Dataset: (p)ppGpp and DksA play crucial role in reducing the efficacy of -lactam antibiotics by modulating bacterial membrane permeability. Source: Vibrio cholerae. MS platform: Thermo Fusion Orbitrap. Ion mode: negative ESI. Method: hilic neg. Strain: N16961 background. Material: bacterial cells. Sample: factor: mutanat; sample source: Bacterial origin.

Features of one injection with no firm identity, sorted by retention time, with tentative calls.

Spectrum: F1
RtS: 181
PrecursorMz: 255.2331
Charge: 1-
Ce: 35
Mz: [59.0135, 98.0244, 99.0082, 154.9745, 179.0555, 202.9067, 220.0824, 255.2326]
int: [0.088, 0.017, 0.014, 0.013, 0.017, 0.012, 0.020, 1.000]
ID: Ion formula C16H31O2-; adduct and structure open.

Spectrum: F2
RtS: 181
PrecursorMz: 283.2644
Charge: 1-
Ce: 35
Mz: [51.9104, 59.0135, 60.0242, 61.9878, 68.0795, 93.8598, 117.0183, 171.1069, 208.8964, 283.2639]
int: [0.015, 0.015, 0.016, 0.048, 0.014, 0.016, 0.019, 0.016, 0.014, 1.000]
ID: Best ion formula, uncertain: C18H35O2-.

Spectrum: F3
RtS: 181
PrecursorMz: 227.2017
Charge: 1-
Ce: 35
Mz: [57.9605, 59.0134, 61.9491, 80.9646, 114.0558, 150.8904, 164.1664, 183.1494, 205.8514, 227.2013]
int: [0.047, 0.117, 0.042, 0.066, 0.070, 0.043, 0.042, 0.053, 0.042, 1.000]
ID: Ion formula C14H27O2-; adduct and structure open.

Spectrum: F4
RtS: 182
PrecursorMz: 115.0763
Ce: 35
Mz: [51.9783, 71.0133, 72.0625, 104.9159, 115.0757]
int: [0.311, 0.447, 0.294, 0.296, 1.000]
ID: C6H11O2-; most likely C6H12O2 as [M-H]-. No structure assigned.

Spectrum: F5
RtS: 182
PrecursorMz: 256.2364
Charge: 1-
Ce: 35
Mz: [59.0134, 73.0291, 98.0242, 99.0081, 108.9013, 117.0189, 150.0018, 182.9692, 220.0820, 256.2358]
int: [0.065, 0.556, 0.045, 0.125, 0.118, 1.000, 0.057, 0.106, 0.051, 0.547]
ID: Ion formula C16H31O2-; adduct and structure open. What was isolated is the M+1 isotope of that ion.

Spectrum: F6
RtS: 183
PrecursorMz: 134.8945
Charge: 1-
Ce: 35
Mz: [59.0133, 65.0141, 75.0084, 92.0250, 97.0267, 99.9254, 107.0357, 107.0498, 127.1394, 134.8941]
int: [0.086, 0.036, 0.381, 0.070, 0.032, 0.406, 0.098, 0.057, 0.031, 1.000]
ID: Unassigned.

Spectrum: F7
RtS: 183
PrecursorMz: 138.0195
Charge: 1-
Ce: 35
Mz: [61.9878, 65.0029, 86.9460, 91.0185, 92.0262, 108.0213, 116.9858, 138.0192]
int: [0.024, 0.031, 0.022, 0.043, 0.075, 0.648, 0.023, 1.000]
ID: C6H4NO3-; most likely C6H5NO3 as [M-H]-. No structure assigned.

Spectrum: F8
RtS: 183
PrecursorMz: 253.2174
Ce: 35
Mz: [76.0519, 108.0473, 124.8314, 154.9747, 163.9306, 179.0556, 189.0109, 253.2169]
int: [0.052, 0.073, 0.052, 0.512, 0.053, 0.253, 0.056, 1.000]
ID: Best ion formula, uncertain: C16H29O2-.

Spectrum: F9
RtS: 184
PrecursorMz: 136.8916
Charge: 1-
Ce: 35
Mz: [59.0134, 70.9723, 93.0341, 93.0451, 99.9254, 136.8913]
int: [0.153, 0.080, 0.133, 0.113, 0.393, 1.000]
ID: Unknown.

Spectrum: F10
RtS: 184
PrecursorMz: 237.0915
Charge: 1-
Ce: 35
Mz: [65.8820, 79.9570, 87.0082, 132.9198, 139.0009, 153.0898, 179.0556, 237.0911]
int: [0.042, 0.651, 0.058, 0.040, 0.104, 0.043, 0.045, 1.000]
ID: C8H17N2O4S-; most likely C8H18N2O4S as [M-H]-. No structure assigned. This scan alone may not settle the call.
Fragment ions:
87.0082 = C3H3O3- (loss of C5H14N2OS)
237.0911 = precursor
Possible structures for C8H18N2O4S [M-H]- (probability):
4-(2-Hydroxyethyl)-1-piperazineethanesulfonic acid, O=S(=O)(O)CCN1CCN(CCO)CC1: 21%
Valiltramiprosate, CC(C)C(N)C(=O)NCCCS(=O)(=O)O: 4%
none of these: 75%

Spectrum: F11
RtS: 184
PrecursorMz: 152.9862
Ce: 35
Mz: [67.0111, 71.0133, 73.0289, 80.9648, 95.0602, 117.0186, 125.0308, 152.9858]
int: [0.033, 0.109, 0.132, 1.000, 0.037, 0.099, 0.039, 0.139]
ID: C3H5O5S-; most likely C3H6O5S as [M-H]-. No structure assigned.
Fragment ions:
71.0133 = C3H3O2- (loss of H2O3S)
73.0289 = C3H5O2- (loss of SO3)
80.9648 = HO3S- (loss of C3H4O2)
152.9858 = precursor
Possible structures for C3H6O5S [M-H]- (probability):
3-Sulfopropanoic acid, O=C(O)CCS(=O)(=O)O: 16%
2-oxopropyl hydrogen sulfate, CC(=O)COS(=O)(=O)O: 10%
1,1-dihydroxyprop-2-ene-1-sulfonic acid, C=CC(O)(O)S(=O)(=O)O: 8%
3-sulfolactaldehyde, O=CC(O)CS(=O)(=O)O: 4%
none of these: 62%

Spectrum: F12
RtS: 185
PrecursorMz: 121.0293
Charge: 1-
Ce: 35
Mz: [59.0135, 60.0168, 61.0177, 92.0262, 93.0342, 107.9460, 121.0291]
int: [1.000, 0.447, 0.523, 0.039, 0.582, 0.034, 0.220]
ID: C7H5O2-; most likely C7H6O2 as [M-H]-. No structure assigned.

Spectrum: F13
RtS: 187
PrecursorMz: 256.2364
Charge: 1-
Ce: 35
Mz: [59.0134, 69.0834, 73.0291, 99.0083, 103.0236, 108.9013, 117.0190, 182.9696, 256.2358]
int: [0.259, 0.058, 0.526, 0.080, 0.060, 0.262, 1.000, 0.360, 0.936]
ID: Ion formula C16H31O2-; adduct and structure open. What was isolated is the M+1 isotope of that ion.

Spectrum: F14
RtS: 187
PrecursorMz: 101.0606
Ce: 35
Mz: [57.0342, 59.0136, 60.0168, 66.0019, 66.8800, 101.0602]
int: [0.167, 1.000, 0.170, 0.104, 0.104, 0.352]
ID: C5H9O2-; most likely C5H10O2 as [M-H]-. No structure assigned. The spectrum may be mixed.
Fragment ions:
57.0342 = C3H5O- (loss of C2H4O)
59.0136 = C2H3O2- (loss of C3H6)
101.0602 = precursor
Possible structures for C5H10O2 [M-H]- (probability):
isovalerate, CC(C)CC(=O)O: 31%
Propyl acetate, CCCOC(C)=O: 11%
Isopropyl acetate, CC(=O)OC(C)C: 7%
Pivalic acid, CC(C)(C)C(=O)O: 5%
Methyl isobutyrate, COC(=O)C(C)C: 4%
none of these: 42%

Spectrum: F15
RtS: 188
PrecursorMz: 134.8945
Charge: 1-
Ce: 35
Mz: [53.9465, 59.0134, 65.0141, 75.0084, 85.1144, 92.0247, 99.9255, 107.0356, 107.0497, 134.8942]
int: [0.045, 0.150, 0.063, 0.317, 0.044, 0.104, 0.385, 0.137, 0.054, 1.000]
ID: Unknown.
